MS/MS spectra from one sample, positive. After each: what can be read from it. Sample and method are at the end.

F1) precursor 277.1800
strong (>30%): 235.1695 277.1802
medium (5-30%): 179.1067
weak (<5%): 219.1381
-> Likely formula C17H24O3 ([M+H]+, ion C17H25O3+). Estimated probability 0.74. Observed at 630 s.
Chance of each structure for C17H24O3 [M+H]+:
- (3,6-ditert-butyl-2-formylphenyl) acetate, CC(=O)Oc1c(C(C)(C)C)ccc(C(C)(C)C)c1C=O, p=9%
- (2,6-ditert-butyl-4-formylphenyl) acetate, CC(=O)Oc1c(C(C)(C)C)cc(C=O)cc1C(C)(C)C, p=4%
- CC(=O)OC=C1C=C(C(C)(C)C)C(=O)C(C(C)(C)C)=C1, p=3%
- not listed, p=84%
Peaks:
- 179.1067 C11H15O2+
- 235.1695 C15H23O2+
- 277.1802 C17H25O3+ precursor

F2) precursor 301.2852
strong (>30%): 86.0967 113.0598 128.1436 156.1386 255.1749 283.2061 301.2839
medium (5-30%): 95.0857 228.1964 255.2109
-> Tentative composition C17H37N2O2+. This ion alone may not settle the call. Estimated probability 0.76. Observed at 620 s.
Peaks:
- 86.0967 C5H12N+
- 95.0857 C7H11+
- 113.0598 C6H9O2+
- 128.1436 C8H18N+
- 156.1386 C9H18NO+
- 228.1964 C13H26NO2+
- 301.2839 C17H37N2O2+ precursor

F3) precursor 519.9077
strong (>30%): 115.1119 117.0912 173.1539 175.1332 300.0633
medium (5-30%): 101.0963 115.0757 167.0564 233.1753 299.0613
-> By mass alone: 173.1539 C10H21O2+, 167.0564 C6H7N4O2+, 117.0912 C6H13O2+, 115.1119 C7H15O+, 115.0757 C6H11O2+, 101.0963 C6H13O+. No formula scored well. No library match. Observed at 726 s.

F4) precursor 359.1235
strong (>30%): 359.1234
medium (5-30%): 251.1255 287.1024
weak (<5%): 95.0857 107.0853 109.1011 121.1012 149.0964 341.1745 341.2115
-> By mass alone: 149.0964 C10H13O+, 121.1012 C9H13+, 109.1011 C8H13+, 107.0853 C8H11+, 95.0857 C7H11+. No formula scored well. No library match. Observed at 584 s.

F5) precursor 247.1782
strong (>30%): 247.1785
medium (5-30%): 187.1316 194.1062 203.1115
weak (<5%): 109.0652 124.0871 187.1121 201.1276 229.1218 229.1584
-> Ion formula C13H24N2NaO+; adduct and structure open. This ion alone may not settle the call. Observed at 494 s.

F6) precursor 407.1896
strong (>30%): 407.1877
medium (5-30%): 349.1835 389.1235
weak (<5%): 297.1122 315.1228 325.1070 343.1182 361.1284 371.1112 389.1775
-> Reads as calcium adduct ion (CaC16H35N2O5S+). Estimated probability 0.70. Observed at 222 s.

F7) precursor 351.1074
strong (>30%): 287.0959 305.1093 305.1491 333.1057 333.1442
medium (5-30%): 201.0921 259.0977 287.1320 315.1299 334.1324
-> Tentative composition C17H19O8+. Possibly formed in the source. Observed at 168 s.

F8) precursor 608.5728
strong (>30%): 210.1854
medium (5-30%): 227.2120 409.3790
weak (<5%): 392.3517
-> Candidate ion formulas, none certain: C37H74N3O3+ (score 0.84, explains 100%). The first would be C37H73N3O3 as [M+H]+. Under C37H74N3O3+: peaks explained: 409.3790 C25H49N2O2+, 227.2120 C13H27N2O+, 210.1854 C13H24NO+. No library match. Observed at 748 s.

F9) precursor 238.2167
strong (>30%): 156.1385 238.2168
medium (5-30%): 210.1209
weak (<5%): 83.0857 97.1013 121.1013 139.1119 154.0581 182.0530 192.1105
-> Likely formula C15H27NO ([M+H]+, ion C15H28NO+). Estimated probability 0.83. Observed at 605 s.
Chance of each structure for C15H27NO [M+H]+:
- N,3-dicyclohexylpropanamide, O=C(CCC1CCCCC1)NC1CCCCC1, p=12%
- not listed, p=88%
Peaks:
- 83.0857 C6H11+
- 97.1013 C7H13+
- 121.1013 C9H13+
- 139.1119 C9H15O+
- 156.1385 C9H18NO+
- 238.2168 C15H28NO+ precursor

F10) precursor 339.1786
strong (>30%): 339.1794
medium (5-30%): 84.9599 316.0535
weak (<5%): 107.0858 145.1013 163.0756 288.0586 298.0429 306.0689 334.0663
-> Tentative composition C16H28NaO6+. This ion alone may not settle the call. Observed at 511 s.

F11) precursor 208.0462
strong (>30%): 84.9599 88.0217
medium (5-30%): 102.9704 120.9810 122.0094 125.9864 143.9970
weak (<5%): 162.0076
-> Likely formula C7H13NO2S2 ([M+H]+, ion C7H14NO2S2+). Much of the strong signal is not assigned to this ion. Observed at 450 s.

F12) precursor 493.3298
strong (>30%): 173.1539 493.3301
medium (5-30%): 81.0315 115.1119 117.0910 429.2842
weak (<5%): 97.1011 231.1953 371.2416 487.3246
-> Tentative composition C27H50KO5+. This ion alone may not settle the call. Estimated probability 0.63. Observed at 711 s.
Peaks:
- 97.1011 C7H13+
- 115.1119 C7H15O+
- 117.0910 C6H13O2+
- 173.1539 C10H21O2+
- 231.1953 C13H27O3+
- 493.3301 C27H50KO5+ precursor

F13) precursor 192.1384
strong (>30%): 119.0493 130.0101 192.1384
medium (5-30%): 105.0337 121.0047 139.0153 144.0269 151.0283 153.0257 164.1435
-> Ion formula C12H18NO+; adduct and structure open. Observed at 534 s.

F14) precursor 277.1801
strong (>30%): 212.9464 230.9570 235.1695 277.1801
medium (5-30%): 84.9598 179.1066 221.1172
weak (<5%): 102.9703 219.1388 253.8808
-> Ion formula C17H25O3+; adduct and structure open. This scan alone may not settle the call. Observed at 792 s.

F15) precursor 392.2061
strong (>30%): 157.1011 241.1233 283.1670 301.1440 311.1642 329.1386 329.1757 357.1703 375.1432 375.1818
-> Reads as calcium adduct ion (CaC15H37O7Na+). Estimated probability 0.56. Observed at 376 s.

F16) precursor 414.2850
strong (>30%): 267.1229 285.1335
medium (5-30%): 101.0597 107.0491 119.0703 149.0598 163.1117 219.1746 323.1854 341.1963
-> Ion formula C22H40NO6+; adduct and structure open. Much of the strong signal is not assigned to this ion. Observed at 562 s.

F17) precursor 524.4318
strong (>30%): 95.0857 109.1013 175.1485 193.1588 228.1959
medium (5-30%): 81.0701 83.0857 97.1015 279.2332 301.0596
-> By mass alone: 109.1013 C8H13+, 97.1015 C7H13+, 95.0857 C7H11+, 83.0857 C6H11+, 81.0701 C6H9+. No formula scored well. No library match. Observed at 684 s.

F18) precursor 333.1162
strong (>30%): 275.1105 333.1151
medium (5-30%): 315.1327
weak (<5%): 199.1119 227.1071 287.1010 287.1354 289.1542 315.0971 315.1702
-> Reads as calcium adduct ion (CaC12H25N2O4S+). Estimated probability 0.50. Observed at 186 s.

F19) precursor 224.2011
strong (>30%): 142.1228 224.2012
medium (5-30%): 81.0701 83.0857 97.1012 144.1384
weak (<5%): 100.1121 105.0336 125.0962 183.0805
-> Likely formula C14H25NO ([M+H]+, ion C14H26NO+). Estimated probability 0.83. Observed at 583 s.
Peaks:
- 81.0701 C6H9+
- 83.0857 C6H11+
- 97.1012 C7H13+
- 100.1121 C6H14N+
- 125.0962 C8H13O+
- 142.1228 C8H16NO+
- 144.1384 C8H18NO+
- 224.2012 C14H26NO+ precursor

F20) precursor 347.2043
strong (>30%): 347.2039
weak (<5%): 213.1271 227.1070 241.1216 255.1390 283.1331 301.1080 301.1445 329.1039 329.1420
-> Reads as calcium adduct ion (CaC15H35N2O2S+). Estimated probability 0.54. Observed at 273 s.

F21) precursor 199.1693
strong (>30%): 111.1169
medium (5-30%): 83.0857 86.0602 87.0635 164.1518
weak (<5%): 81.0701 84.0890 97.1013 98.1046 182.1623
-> Likely formula C12H22O2 ([M+H]+, ion C12H23O2+). This scan alone may not settle the call. Estimated probability 0.84. Observed at 581 s.
Peaks:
- 83.0857 C6H11+
- 111.1169 C8H15+

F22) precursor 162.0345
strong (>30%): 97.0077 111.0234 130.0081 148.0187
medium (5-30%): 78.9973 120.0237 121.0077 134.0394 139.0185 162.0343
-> Losses from the precursor: CO to 134.0394, CH4O to 130.0081, C2H2O to 120.0237. No formula scored well. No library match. Observed at 47 s.

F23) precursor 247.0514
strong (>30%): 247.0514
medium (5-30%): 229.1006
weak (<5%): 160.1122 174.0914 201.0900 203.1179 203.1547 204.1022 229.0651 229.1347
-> No formula scored well. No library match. Observed at 159 s.

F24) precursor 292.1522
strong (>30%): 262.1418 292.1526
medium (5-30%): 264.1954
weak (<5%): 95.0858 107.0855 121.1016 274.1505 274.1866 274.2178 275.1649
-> Tentative composition C14H23NNaO4+. Estimated probability 0.81. Observed at 510 s.
Peaks:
- 107.0855 C8H11+
- 262.1418 C13H21NNaO3+
- 292.1526 C14H23NNaO4+ precursor

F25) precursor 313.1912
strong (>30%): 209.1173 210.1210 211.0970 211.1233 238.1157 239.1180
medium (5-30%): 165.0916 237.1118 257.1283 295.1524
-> Losses from the precursor: C4H8 to 257.1283. By mass alone: 165.0916 C10H13O2+. No formula scored well. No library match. Observed at 561 s.

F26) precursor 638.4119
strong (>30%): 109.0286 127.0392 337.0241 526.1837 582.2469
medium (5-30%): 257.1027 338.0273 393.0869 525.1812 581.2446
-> Likely formula C31H56O12 ([M+NH4]+, ion C31H60NO12+). Observed at 663 s.

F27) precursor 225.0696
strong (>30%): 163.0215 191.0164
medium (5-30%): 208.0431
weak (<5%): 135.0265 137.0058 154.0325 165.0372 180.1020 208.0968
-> Tentative composition C10H13N2O2S+. Much of the strong signal is not assigned to this ion. Observed at 159 s.

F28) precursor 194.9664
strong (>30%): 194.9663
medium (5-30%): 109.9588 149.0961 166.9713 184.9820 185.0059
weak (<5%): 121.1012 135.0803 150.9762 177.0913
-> Losses from the precursor: CO to 166.9713, CO2 to 150.9762. No formula scored well. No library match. Observed at 48 s.

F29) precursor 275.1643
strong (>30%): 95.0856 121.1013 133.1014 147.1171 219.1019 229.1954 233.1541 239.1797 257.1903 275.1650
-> Tentative composition C17H23O3+. Estimated probability 0.81. Observed at 611 s.
Peaks:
- 95.0856 C7H11+
- 121.1013 C9H13+
- 133.1014 C10H13+
- 147.1171 C11H15+
- 219.1019 C13H15O3+
- 233.1541 C15H21O2+
- 275.1650 C17H23O3+ precursor

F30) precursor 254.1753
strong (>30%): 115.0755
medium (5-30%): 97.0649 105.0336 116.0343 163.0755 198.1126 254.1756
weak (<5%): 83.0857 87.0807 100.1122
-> Tentative composition C14H24NO3+. Estimated probability 0.70. Observed at 478 s.
Chance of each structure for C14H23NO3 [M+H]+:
- butyl (Z)-4-(cyclohexylamino)-4-oxobut-2-enoate, CCCCOC(=O)C=CC(=O)NC1CCCCC1, p=22%
- 2-methylpropyl 4-(cyclohexylamino)-4-oxobut-2-enoate, CC(C)COC(=O)C=CC(=O)NC1CCCCC1, p=5%
- not listed, p=73%
Peaks:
- 97.0649 C6H9O+
- 105.0336 C7H5O+
- 115.0755 C6H11O2+
- 116.0343 C4H6NO3+
- 198.1126 C10H16NO3+
- 254.1756 C14H24NO3+ precursor

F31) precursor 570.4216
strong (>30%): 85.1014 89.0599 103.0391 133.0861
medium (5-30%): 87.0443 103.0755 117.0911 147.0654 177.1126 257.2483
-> [M+NH4]+ of C28H56O10; a weak lead is CCCCCCCCCCCCOCCOCCOCCOCCOCCOCCOCCOCC(=O)O or something close to it. Class: Carboxylic acids and derivatives. Estimated probability 0.54. Observed at 649 s.
Chance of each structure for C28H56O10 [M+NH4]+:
- CCCCCCCCCCCCOCCOCCOCCOCCOCCOCCOCCOCC(=O)O, p=54%
- not listed, p=46%
Peaks:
- 85.1014 C6H13+
- 87.0443 C4H7O2+
- 89.0599 C4H9O2+
- 103.0391 C4H7O3+
- 103.0755 C5H11O2+
- 117.0911 C6H13O2+
- 133.0861 C6H13O3+
- 147.0654 C6H11O4+
- 177.1126 C8H17O4+
- 257.2483 C16H33O2+

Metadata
Source given for the study: environmental samples
Mass spectrometer: Q Exactive
Extract: solid phase extraction (PPL), methanol
Material: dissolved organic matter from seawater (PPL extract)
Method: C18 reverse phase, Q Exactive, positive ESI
Data set: Lab ETNP 2017 and 2018
